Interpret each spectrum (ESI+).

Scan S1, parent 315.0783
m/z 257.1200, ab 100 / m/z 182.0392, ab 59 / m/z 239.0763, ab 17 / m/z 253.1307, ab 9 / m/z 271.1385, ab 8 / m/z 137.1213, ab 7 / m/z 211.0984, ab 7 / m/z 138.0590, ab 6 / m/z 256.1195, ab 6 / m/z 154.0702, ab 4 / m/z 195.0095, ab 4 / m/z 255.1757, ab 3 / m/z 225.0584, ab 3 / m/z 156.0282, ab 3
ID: Tentative composition C10H16N2NaO8+. This scan alone may not settle the call. Much of the strong signal is not assigned to this ion. RT 114 s.

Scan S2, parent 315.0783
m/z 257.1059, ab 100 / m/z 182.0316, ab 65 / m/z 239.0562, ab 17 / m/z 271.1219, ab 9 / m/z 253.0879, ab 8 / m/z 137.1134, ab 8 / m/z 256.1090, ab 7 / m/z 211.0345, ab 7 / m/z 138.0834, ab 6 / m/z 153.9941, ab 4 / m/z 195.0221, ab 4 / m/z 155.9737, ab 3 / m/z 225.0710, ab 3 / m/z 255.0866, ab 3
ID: Tentative composition C10H16N2NaO8+. This scan alone may not settle the call. Much of the strong signal is not assigned to this ion. RT 117 s.

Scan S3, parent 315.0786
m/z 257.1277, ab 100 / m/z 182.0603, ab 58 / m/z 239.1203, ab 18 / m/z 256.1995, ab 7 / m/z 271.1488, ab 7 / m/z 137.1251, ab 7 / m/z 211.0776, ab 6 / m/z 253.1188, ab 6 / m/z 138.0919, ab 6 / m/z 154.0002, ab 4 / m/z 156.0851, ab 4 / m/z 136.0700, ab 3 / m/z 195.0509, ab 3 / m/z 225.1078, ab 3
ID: Composition C10H16N2NaO8+; not identified further. This scan alone may not settle the call. Much of the strong signal is not assigned to this ion. RT 117 s.

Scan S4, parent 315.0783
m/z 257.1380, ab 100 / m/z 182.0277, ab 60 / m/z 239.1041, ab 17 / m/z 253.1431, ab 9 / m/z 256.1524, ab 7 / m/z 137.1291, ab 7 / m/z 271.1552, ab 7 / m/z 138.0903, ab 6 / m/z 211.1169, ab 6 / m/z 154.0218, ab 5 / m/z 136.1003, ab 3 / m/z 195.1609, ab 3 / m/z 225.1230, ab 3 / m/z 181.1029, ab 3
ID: Tentative composition C10H16N2NaO8+. This scan alone may not settle the call. Much of the strong signal is not assigned to this ion. RT 116 s.

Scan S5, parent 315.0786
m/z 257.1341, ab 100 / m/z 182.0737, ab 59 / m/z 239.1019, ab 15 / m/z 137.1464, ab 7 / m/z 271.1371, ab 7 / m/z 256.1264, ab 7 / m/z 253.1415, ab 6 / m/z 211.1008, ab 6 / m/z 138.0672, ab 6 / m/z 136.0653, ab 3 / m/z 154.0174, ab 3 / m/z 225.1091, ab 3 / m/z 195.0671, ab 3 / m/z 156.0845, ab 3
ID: Composition C10H16N2NaO8+; not identified further. This scan alone may not settle the call. Much of the strong signal is not assigned to this ion. RT 118 s.

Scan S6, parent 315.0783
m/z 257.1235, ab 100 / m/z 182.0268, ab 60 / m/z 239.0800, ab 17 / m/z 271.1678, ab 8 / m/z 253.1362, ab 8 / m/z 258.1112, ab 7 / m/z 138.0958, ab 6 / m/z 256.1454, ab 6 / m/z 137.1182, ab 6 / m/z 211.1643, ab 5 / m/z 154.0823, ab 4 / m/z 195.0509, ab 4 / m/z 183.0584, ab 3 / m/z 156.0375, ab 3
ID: Tentative composition C10H16N2NaO8+. This scan alone may not settle the call. Much of the strong signal is not assigned to this ion. RT 120 s.

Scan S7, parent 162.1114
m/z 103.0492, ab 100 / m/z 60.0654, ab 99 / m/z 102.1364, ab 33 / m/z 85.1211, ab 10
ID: Tentative composition C7H16NO3+. This scan alone may not settle the call. Much of the strong signal is not assigned to this ion. RT 117 s.

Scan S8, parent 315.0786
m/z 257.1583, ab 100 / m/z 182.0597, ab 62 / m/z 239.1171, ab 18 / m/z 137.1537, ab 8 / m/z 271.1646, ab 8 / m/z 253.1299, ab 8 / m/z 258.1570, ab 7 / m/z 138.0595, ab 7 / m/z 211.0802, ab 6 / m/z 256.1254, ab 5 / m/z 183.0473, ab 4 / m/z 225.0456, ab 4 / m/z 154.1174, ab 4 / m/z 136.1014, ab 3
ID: Tentative composition C10H16N2NaO8+. This scan alone may not settle the call. Much of the strong signal is not assigned to this ion. RT 119 s.

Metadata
Organism or sample type: Homo sapiens
Instrument: LTQ Orbitrap Velos (Thermo Scientific)
Sample: material: maternal plasma
Study: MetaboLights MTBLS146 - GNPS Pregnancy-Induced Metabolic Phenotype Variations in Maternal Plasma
